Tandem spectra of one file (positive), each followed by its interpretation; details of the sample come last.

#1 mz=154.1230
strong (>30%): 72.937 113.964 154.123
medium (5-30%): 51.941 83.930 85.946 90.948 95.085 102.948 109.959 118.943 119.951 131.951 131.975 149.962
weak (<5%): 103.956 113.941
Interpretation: Likely inorganic or metal-containing ion. Observed at 0.2 min.

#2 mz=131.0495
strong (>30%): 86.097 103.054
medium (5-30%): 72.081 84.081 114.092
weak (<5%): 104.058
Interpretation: Mass differences fit CO to 103.054. Low-mass fragments fit 103.054 C8H7+, 84.081 C5H10N+. No confident formula. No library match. Observed at 0.5 min.

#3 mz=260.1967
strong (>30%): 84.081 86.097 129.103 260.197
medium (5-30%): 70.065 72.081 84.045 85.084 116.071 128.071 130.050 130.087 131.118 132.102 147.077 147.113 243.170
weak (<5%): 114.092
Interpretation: Likely H-Lys-Leu-OH, CC(C)CC(NC(=O)C(N)CCCCN)C(=O)O or a close isomer (C12H25N3O3, [M+H]+). Class: Carboxylic acids and derivatives. Observed at 0.3 min.
Ranked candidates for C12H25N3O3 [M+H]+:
- Lysyl-Isoleucine, CCC(C)C(NC(=O)C(N)CCCCN)C(=O)O (0.09)
- isoleucyl-lysine, CCC(C)C(N)C(=O)NC(CCCCN)C(=O)O (0.05)
- H-Lys-Leu-OH, CC(C)CC(NC(=O)C(N)CCCCN)C(=O)O (0.05)
- 6-amino-2-(2-aminohexanoylamino)hexanoic acid, CCCCC(N)C(=O)NC(CCCCN)C(=O)O (0.03)
- something else (0.78)
Peak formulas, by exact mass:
- 260.197: C12H26N3O3+ precursor
- 243.170: C12H23N2O3+ (NH3 lost)
- 147.113: C6H15N2O2+
- 147.077: C5H11N2O3+
- 132.102: C6H14NO2+
- 131.118: C6H15N2O+
- 130.087: C6H12NO2+
- 130.050: C5H8NO3+
- 129.103: C6H13N2O+
- 128.071: C6H10NO2+
- 116.071: C5H10NO2+
- 114.092: C6H12NO+
- 86.097: C5H12N+
- 84.081: C5H10N+
- 84.045: C4H6NO+
- 72.081: C4H10N+
- 70.065: C4H8N+

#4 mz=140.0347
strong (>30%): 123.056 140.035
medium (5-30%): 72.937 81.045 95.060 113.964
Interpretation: Tentative composition C6H6NO3+. Much of the strong signal is not assigned to this ion. Observed at 0.4 min.

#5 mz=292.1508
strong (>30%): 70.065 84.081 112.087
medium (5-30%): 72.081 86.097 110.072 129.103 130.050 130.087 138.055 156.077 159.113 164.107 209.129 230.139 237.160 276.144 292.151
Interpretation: Mass differences fit C6H12O6 to 112.087. Low-mass fragments fit 164.107 C10H14NO+, 159.113 C7H15N2O2+, 156.077 C6H10N3O2+, 138.055 C7H8NO2+, 130.087 C6H12NO2+, 130.050 C5H8NO3+, 129.103 C6H13N2O+, 112.087 C5H10N3+, 110.072 C5H8N3+, 86.097 C5H12N+, 84.081 C5H10N+, 72.081 C4H10N+, 70.065 C4H8N+. Possible markers: 86.097 (leucine or isoleucine immonium), 84.081 (lysine or pipecolate immonium), 70.065 (proline immonium). Ranked ion formulas (unconfirmed): C11H22N3O6+ (score 0.38, explains 86%). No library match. Observed at 0.3 min.

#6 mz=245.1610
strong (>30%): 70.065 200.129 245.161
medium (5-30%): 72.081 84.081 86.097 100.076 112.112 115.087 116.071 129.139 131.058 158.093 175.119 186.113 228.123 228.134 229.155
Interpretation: [M+H]+ of C10H20N4O3; a weak lead is C4:0 N-Acyl Arginine, CCCC(=O)NC(CCCNC(=N)N)C(=O)O or something close to it. The candidate was generated in silico. Class: Carboxylic acids and derivatives. Observed at 0.5 min.
Ranked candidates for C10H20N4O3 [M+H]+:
- C4:0 N-Acyl Arginine, CCCC(=O)NC(CCCNC(=N)N)C(=O)O (in silico) (0.74)
- something else (0.26)
Peak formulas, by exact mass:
- 245.161: C10H21N4O3+ precursor
- 228.134: C10H18N3O3+ (NH3 lost)
- 186.113: C9H16NO3+ (CH5N3 lost)
- 175.119: C6H15N4O2+ (C4H6O lost)
- 158.093: C6H12N3O2+ (C4H9NO lost)
- 129.139: C7H17N2+
- 116.071: C5H10NO2+
- 115.087: C5H11N2O+
- 112.112: C7H14N+
- 100.076: C5H10NO+
- 86.097: C5H12N+
- 84.081: C5H10N+
- 72.081: C4H10N+
- 70.065: C4H8N+

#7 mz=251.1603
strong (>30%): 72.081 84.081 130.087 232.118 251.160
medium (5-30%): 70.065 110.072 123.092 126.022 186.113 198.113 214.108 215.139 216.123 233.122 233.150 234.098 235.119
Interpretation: Tentative composition C10H23N2O5+. Observed at 0.3 min.
Ranked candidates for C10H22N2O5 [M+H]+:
- NCCCCNCC(=O)C(O)C(O)C(O)CO (in silico) (0.09)
- NCCCCNCC1(O)OCC(O)C(O)C1O (in silico) (0.03)
- something else (0.88)
Peak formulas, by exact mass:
- 251.160: C10H23N2O5+ precursor
- 233.150: C10H21N2O4+ (H2O lost)
- 216.123: C10H18NO4+ (H2O + NH3 lost)
- 215.139: C10H19N2O3+ (2 H2O lost)
- 198.113: C10H16NO3+ (2 H2O + NH3 lost)
- 186.113: C9H16NO3+ (CH7NO2 lost)
- 130.087: C6H12NO2+
- 123.092: C7H11N2+
- 84.081: C5H10N+
- 72.081: C4H10N+
- 70.065: C4H8N+

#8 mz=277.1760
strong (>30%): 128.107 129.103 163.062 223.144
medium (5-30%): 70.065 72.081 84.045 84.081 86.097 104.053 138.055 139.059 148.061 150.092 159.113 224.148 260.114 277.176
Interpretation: C12H25N2O5+; most likely C12H24N2O5 as [M+H]+. No structure assigned. Observed at 0.3 min.
Ranked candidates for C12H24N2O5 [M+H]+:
- CC(=O)NCCCCCNCC(=O)C(O)C(O)CO (in silico) (0.12)
- something else (0.88)
Peak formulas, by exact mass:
- 277.176: C12H25N2O5+ precursor
- 223.144: C12H19N2O2+ (3 H2O lost)
- 159.113: C7H15N2O2+
- 150.092: C9H12NO+
- 148.061: C5H10NO4+
- 138.055: C7H8NO2+
- 129.103: C6H13N2O+
- 128.107: C7H14NO+
- 86.097: C5H12N+
- 84.081: C5H10N+
- 84.045: C4H6NO+
- 72.081: C4H10N+
- 70.065: C4H8N+

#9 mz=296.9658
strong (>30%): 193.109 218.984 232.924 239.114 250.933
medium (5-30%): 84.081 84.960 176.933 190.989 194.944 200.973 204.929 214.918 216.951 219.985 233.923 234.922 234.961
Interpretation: Likely inorganic or metal-containing ion. Observed at 0.2 min.

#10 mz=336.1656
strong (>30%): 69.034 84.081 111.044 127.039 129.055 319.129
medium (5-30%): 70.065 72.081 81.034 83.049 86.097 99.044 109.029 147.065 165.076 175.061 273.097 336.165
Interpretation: Tentative composition C14H26NO8+. Observed at 0.4 min.
Peak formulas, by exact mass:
- 336.165: C14H26NO8+ precursor
- 273.097: C12H17O7+ (C2H9NO lost)
- 175.061: C7H11O5+
- 165.076: C6H13O5+
- 147.065: C6H11O4+
- 129.055: C6H9O3+
- 127.039: C6H7O3+
- 111.044: C6H7O2+
- 109.029: C6H5O2+
- 99.044: C5H7O2+
- 83.049: C5H7O+
- 81.034: C5H5O+
- 69.034: C4H5O+

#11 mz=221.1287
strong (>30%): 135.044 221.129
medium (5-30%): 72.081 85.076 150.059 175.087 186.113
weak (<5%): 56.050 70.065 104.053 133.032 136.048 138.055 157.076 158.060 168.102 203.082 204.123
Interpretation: [M+H]+ of C12H16N2O2; a weak lead is 3-(piperazin-1-ylmethyl)benzoic acid, O=C(O)c1cccc(CN2CCNCC2)c1 or something close to it. Class: Benzene and substituted derivatives. Observed at 0.4 min.
Ranked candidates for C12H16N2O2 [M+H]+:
- 3-(piperazin-1-ylmethyl)benzoic acid, O=C(O)c1cccc(CN2CCNCC2)c1 (0.42)
- something else (0.58)
Peak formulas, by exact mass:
- 221.129: C12H17N2O2+ precursor
- 175.087: C10H11N2O+ (C2H6O lost)
- 168.102: C9H14NO2+ (C3H3N lost)
- 158.060: C10H8NO+ (C2H9NO lost)
- 157.076: C10H9N2+ (C2H8O2 lost)
- 138.055: C7H8NO2+ (C5H9N lost)
- 135.044: C8H7O2+ (C4H10N2 lost)
- 85.076: C4H9N2+
- 72.081: C4H10N+
- 70.065: C4H8N+
- 56.050: C3H6N+

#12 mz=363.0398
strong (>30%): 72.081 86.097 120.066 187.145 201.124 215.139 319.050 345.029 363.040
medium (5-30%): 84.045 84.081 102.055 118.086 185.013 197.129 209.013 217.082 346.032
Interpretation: Mass differences fit H2O to 345.029, CO2 to 319.050. Low-mass fragments fit 120.066 C4H10NO3+, 118.086 C5H12NO2+, 102.055 C4H8NO2+, 86.097 C5H12N+, 84.081 C5H10N+, 84.045 C4H6NO+, 72.081 C4H10N+. Possible markers: 86.097 (leucine or isoleucine immonium), 84.081 (lysine or pipecolate immonium), 84.045 (glutamate or glutamine fragment). No confident formula. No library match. Observed at 0.5 min.

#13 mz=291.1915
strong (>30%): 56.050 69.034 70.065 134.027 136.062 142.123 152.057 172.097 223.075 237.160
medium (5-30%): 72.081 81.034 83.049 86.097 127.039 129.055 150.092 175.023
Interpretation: Tentative composition C13H27N2O5+. This ion alone may not settle the call. Observed at 0.4 min.
Peak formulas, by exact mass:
- 237.160: C13H21N2O2+ (3 H2O lost)
- 172.097: C8H14NO3+
- 150.092: C9H12NO+
- 142.123: C8H16NO+
- 129.055: C6H9O3+
- 127.039: C6H7O3+
- 86.097: C5H12N+
- 83.049: C5H7O+
- 81.034: C5H5O+
- 72.081: C4H10N+
- 70.065: C4H8N+
- 69.034: C4H5O+
- 56.050: C3H6N+

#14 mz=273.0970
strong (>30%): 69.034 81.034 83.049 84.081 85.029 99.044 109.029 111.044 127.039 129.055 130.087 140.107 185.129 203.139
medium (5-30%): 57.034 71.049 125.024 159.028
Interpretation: Mass differences fit C6H10O4 to 127.039, C6H10O5 to 111.044. Low-mass fragments fit 130.087 C6H12NO2+, 129.055 C6H9O3+, 127.039 C6H7O3+, 125.024 C6H5O3+, 111.044 C6H7O2+, 109.029 C6H5O2+, 99.044 C5H7O2+, 85.029 C4H5O2+, 84.081 C5H10N+, 83.049 C5H7O+, 81.034 C5H5O+, 71.049 C4H7O+, 69.034 C4H5O+, 57.034 C3H5O+. Possible markers: 84.081 (lysine or pipecolate immonium). No confident formula. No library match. Observed at 0.4 min.

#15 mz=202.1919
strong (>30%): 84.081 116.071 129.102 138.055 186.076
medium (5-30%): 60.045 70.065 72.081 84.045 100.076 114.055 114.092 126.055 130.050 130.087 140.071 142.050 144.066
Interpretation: Tentative composition C10H24N3O+. Much of the strong signal is not assigned to this ion. Observed at 0.2 min.

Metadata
Organism or sample type: Homo sapiens
Instrument: Q Exactive
Preparation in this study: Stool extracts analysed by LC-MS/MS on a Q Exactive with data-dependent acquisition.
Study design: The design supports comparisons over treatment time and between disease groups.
Sample: material: feces; clinical group: inflammatory bowel disease; time: week 2
Study: Untargeted Metabolomics Samples UCSD
